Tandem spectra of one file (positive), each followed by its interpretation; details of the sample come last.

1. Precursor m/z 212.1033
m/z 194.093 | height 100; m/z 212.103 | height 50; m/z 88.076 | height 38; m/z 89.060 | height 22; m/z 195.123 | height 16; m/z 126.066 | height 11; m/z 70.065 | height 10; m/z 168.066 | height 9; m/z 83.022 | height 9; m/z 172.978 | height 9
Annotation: Losses from the precursor: H2O to 194.093. Best ion formula, uncertain: C9H14N3O3+. Elutes at 59 s.

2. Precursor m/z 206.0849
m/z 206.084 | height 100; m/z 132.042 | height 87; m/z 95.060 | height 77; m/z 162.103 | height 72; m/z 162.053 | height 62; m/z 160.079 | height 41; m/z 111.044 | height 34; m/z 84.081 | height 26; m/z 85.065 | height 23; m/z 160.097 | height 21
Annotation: Losses from the precursor: CH2O2 to 160.079. Best ion formula, uncertain: C8H16NO3S+. This spectrum alone may not be enough to confirm it. Elutes at 24 s.

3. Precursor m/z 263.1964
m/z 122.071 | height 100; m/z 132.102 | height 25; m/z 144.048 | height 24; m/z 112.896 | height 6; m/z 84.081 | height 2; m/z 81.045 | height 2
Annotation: Best ion formula, uncertain: C12H27N2O4+. Elutes at 16 s.

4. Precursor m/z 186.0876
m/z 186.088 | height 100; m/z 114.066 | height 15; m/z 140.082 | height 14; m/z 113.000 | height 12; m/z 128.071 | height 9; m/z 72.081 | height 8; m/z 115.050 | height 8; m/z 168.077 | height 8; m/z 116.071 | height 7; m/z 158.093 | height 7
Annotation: Losses from the precursor: H2O to 168.077, CO to 158.093, CH2O2 to 140.082. Best ion formula, uncertain: C7H12N3O3+. Elutes at 18 s.

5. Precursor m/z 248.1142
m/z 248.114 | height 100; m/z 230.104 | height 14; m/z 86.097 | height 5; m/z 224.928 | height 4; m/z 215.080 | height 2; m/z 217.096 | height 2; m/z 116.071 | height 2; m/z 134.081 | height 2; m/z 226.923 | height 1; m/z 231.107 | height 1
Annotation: Losses from the precursor: H2O to 230.104. Best ion formula, uncertain: C10H19N2O3S+. The selected precursor is its M+1 isotope peak. Elutes at 52 s.

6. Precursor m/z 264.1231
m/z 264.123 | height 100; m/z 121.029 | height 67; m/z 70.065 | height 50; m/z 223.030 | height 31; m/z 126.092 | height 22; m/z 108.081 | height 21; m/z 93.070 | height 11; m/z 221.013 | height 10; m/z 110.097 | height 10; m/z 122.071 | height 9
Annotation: C14H18NO4+; most likely C14H17NO4 as [M+H]+. No structure assigned. Elutes at 87 s.

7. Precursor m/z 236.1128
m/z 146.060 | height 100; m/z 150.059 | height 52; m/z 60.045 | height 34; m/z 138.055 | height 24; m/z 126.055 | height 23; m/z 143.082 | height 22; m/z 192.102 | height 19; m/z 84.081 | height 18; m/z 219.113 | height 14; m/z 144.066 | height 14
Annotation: Tentatively Methyl 2-acetamido-2-deoxy-glucopyranoside, COC1OC(CO)C(O)C(O)C1NC(C)=O or a related isomer (C9H17NO6, [M+H]+). Likely class: Organooxygen compounds. Elutes at 21 s.
Possible structures for C9H17NO6 [M+H]+ (probability): COC1C(O)C(CO)OC(O)C1NC(C)=O: 0.10 | Methyl 2-acetamido-2-deoxy-glucopyranoside, COC1OC(CO)C(O)C(O)C1NC(C)=O: 0.09 | none of these: 0.81

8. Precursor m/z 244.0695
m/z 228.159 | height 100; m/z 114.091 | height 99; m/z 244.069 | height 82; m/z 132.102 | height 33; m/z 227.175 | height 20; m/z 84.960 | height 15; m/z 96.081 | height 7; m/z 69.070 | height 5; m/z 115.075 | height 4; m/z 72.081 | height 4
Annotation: The ion is C10H11N3NaO3+. This ion alone may not settle the call. Much of the strong signal is not assigned to this ion. Elutes at 48 s.

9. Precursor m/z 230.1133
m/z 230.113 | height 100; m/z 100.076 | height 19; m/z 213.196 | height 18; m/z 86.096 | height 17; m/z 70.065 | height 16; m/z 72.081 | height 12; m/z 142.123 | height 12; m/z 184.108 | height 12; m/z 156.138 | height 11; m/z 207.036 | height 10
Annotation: Losses from the precursor: CH2O2 to 184.108. C9H16N3O4+; most likely C9H15N3O4 as [M+H]+. No structure assigned. Elutes at 24 s.

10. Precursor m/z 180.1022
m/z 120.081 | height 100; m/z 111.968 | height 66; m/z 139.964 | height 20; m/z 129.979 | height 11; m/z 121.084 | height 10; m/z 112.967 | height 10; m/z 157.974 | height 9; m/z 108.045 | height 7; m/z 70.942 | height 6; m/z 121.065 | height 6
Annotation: Losses from the precursor: C2H4O2 to 120.081. Best structure, with high confidence: Methyl l-phenylalaninate, COC(=O)C(N)Cc1ccccc1 (C10H13NO2, [M+H]+). Much of the strong signal is not assigned to this ion. Elutes at 89 s.

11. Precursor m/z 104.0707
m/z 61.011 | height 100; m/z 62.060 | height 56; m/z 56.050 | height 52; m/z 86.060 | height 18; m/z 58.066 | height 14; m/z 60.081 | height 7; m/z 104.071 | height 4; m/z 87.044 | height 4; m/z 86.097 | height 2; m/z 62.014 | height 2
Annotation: Losses from the precursor: H2O to 86.060, C2H2O to 62.060, CH2O2 to 58.066. The ion is C4H10NO2+. Elutes at 19 s.

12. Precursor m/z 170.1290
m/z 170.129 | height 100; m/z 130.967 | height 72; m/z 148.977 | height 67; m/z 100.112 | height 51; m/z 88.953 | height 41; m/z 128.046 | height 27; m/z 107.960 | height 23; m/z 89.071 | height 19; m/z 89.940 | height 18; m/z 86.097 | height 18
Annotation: Best ion formula, uncertain: C8H16N3O+. This spectrum alone may not be enough to confirm it. Much of the strong signal is not assigned to this ion. Elutes at 77 s.

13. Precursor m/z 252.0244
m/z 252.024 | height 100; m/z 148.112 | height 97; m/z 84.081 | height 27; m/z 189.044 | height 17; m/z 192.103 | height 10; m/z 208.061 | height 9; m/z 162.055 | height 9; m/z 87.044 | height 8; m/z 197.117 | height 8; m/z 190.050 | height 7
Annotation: No confident formula. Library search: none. Elutes at 49 s.

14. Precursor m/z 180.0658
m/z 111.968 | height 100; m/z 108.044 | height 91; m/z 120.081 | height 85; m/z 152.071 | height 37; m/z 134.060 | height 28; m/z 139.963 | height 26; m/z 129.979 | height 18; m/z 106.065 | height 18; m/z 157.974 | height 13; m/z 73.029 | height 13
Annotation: Losses from the precursor: CO to 152.071, CH2O2 to 134.060, C2H2O3 to 106.065. The ion is C9H10NO3+. Elutes at 92 s.
Possible structures (probability): 2-[2-formyl-5-(hydroxymethyl)pyrrol-1-yl]propanoic acid, CC(C(=O)O)n1c(C=O)ccc1CO as [M+H-H2O]+ (in silico): 0.12 | CC1C(=O)OCc2ccc(C=O)n21 as [M+H]+: 0.08 | none of these: 0.80

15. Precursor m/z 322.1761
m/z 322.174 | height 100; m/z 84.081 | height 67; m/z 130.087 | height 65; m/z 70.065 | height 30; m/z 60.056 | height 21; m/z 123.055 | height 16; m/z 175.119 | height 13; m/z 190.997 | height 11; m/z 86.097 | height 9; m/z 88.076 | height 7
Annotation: Fragments with one fitting formula: 130.087 C6H12NO2+, 84.081 C5H10N+, 70.065 C4H8N+. Possible markers: 84.081 (lysine or pipecolate immonium), 70.065 (proline immonium). Formula candidates: C16H24N3O4+ (score 0.50, explains 86%). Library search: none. Elutes at 28 s.

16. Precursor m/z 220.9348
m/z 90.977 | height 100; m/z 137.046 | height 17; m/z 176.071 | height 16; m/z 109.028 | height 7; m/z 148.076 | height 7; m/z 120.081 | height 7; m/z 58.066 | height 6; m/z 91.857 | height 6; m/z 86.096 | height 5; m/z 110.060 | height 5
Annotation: No confident formula. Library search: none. Elutes at 56 s.

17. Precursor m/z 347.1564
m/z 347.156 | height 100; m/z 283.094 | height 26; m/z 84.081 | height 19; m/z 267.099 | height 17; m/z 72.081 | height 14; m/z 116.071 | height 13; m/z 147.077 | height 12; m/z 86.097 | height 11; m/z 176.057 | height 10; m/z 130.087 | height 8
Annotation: Fragments with one fitting formula: 116.071 C5H10NO2+, 84.081 C5H10N+, 72.081 C4H10N+. Possible markers: 84.081 (lysine or pipecolate immonium). No confident formula. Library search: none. Elutes at 25 s.

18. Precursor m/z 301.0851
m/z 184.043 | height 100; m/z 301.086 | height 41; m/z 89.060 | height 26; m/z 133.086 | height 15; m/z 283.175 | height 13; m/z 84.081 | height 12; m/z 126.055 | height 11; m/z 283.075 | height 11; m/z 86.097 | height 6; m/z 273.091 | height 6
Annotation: Losses from the precursor: H2O to 283.075. C12H17N2O5S+; most likely C12H16N2O5S as [M+H]+. No structure assigned. Elutes at 64 s.

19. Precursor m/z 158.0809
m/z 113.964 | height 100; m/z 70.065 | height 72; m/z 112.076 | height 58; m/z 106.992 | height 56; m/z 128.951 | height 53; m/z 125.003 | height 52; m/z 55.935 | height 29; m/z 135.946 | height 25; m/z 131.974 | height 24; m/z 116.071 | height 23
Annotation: Losses from the precursor: C2H2O to 116.071, CH2O2 to 112.076. [M+H]+ of C7H11NO3, probably N-acetylproline, CC(=O)N1CCCC1C(=O)O. Much of the strong signal is not assigned to this ion. Elutes at 31 s.

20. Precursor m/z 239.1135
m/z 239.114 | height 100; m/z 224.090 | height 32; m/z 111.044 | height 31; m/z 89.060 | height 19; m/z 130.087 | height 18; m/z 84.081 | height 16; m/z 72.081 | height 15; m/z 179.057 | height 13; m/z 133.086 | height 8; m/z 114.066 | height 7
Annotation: Fragments with one fitting formula: 130.087 C6H12NO2+, 89.060 C4H9O2+, 84.081 C5H10N+. Possible markers: 89.060 (polyethylene glycol unit), 84.081 (lysine or pipecolate immonium). Formula candidates: C10H15N4O3+ (score 0.88, explains 82%). If right, neutral C10H14N4O3, [M+H]+. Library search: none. Elutes at 24 s.

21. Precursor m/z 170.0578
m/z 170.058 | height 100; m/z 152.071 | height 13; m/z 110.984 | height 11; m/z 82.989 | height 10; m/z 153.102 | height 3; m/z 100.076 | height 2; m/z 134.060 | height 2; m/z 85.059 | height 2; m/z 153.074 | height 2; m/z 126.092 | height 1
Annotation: Losses from the precursor: C3H9N to 110.984. The ion is C6H13KNO2+. This ion alone may not settle the call. Elutes at 16 s.

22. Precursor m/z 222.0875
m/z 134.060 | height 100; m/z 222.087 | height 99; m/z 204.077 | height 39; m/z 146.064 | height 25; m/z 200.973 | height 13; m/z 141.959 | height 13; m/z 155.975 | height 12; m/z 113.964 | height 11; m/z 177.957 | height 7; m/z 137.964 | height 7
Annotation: Losses from the precursor: H2O to 204.077. Best ion formula, uncertain: C10H12N3O3+. This spectrum alone may not be enough to confirm it. Elutes at 48 s.
Possible structures for C10H11N3O3 [M+H]+ (probability): phorbatopsin B, NC1=NC(=O)C(C(O)c2ccc(O)cc2)N1: 0.12 | none of these: 0.88

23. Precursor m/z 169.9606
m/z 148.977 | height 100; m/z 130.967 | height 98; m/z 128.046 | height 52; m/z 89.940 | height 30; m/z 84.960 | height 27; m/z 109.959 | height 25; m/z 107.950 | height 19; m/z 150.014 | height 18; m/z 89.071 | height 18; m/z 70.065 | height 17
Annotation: Reads as inorganic or metal-containing ion. Elutes at 88 s.

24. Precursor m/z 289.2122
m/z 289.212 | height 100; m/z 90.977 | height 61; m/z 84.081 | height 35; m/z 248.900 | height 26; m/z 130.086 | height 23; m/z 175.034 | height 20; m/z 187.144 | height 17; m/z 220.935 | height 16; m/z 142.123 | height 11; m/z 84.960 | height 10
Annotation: The ion is C14H29N2O4+. A better scan would help confirm this. Elutes at 69 s.

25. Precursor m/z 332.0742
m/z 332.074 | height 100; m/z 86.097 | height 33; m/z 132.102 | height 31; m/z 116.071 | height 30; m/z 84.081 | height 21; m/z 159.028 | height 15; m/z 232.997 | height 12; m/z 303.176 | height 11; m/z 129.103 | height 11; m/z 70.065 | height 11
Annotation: Tentatively N-Acetylmuramic Acid, CC(=O)NC1C(O)OC(CO)C(O)C1OC(C)C(=O)O (C11H19NO8, [M+K]+). Likely class: Organooxygen compounds. This ion alone may not settle the call. Elutes at 22 s.

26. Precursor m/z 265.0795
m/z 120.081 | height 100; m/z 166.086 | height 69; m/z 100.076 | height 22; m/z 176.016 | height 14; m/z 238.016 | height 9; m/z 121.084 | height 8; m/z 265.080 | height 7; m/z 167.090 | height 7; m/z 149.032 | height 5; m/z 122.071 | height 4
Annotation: Tentatively Thymidine, Cc1cn(C2CC(O)C(CO)O2)c(=O)[nH]c1=O (C10H14N2O5, [M+Na]+). Elutes at 31 s.
Possible structures for C10H14N2O5 [M+Na]+ (probability): Thymidine, Cc1cn(C2CC(O)C(CO)O2)c(=O)[nH]c1=O: 0.69 | none of these: 0.31

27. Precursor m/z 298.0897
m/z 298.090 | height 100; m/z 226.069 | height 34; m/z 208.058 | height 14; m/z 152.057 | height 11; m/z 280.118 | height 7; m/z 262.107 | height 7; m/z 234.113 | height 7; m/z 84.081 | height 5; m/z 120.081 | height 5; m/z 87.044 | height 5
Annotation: Best ion formula, uncertain: C11H17NNaO7+. Elutes at 31 s.
Possible structures for C11H17NO7 [M+Na]+ (probability): CC(O)=NC1C2OCC(O2)C(O)C1OC(C)C(=O)O: 0.29 | none of these: 0.71

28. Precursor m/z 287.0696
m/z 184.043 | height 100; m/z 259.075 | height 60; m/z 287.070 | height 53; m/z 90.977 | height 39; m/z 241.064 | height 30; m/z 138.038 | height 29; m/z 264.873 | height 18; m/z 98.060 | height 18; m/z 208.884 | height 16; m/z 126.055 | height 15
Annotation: Losses from the precursor: CO to 259.075, CH2O2 to 241.064. C11H15N2O5S+; most likely C11H14N2O5S as [M+H]+. No structure assigned. Likely class: Carboxylic acids and derivatives. Elutes at 46 s.

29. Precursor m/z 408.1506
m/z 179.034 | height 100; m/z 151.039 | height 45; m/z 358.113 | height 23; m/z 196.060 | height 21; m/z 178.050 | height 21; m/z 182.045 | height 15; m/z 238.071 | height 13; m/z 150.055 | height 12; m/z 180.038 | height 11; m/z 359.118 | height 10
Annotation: C16H26NO11+; most likely C16H25NO11 as [M+H]+. No structure assigned. Likely class: Organooxygen compounds. Elutes at 70 s.
Possible structures for C16H25NO11 [M+H]+ (probability): COC1(C(=O)O)CC(O)C(NC(C)=O)C(C(OC(C)=O)C(O)COC(C)=O)O1 (in silico): 0.08 | COC1(C(=O)O)CC(OC(C)=O)C(NC(C)=O)C(C(O)C(O)COC(C)=O)O1: 0.04 | none of these: 0.88

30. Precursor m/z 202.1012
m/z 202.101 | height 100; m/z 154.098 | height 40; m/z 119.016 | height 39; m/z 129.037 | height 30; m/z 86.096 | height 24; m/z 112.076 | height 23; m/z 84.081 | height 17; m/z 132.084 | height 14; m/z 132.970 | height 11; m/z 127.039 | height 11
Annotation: Losses from the precursor: CH4S to 154.098. Fragments with one fitting formula: 154.098 C7H12N3O+, 112.076 C6H10NO+, 86.096 C5H12N+. Possible markers: 86.096 (leucine or isoleucine immonium). No confident formula. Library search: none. Elutes at 60 s.

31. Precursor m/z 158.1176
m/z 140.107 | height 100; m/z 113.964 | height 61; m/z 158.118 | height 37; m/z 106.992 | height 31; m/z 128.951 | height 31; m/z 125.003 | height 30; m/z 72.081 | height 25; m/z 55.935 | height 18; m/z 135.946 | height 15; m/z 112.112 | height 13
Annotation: Losses from the precursor: H2O to 140.107, CH2O2 to 112.112. The ion is C8H16NO2+. Much of the strong signal is not assigned to this ion. Elutes at 64 s.

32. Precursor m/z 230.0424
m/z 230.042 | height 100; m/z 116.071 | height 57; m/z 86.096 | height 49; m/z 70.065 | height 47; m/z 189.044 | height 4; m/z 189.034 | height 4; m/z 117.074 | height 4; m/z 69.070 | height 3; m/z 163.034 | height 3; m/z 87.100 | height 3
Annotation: The ion is C10H9NNaO4+. This ion alone may not settle the call. Elutes at 49 s.

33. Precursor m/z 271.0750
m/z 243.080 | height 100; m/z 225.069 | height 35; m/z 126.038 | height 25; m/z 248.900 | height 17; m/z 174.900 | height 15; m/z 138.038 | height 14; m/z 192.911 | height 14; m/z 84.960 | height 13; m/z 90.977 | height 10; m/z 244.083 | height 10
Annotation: Losses from the precursor: CO to 243.080, CH2O2 to 225.069. Best ion formula, uncertain: C11H15N2O4S+. Elutes at 103 s.

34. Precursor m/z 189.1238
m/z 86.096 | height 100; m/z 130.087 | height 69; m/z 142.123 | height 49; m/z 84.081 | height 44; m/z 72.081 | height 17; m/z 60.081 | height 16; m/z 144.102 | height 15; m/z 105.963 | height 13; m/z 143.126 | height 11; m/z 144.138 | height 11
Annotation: Losses from the precursor: CH3NO to 144.102, C5H7NO3 to 60.081. C8H17N2O3+; most likely C8H16N2O3 as [M+H]+. No structure assigned. Likely class: Carboxylic acids and derivatives. Elutes at 26 s.
Possible structures for C8H16N2O3 [M+H]+ (probability): N-alpha-acetyllysine, CC(=O)NC(CCCCN)C(=O)O: 0.28 | 4-(3-aminobutanoylamino)butanoic acid, CC(N)CC(=O)NCCCC(=O)O: 0.04 | none of these: 0.68

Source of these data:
Organism: Homo sapiens
Instrument: Q Exactive
Preparation in this study: Stool extracts analysed by LC-MS/MS on a Q Exactive with data-dependent acquisition.
Study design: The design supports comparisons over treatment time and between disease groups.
Run details: clinical group: ulcerative colitis; material: feces; time: week 2
Title: Untargeted Metabolomics Samples UCSD
Accession: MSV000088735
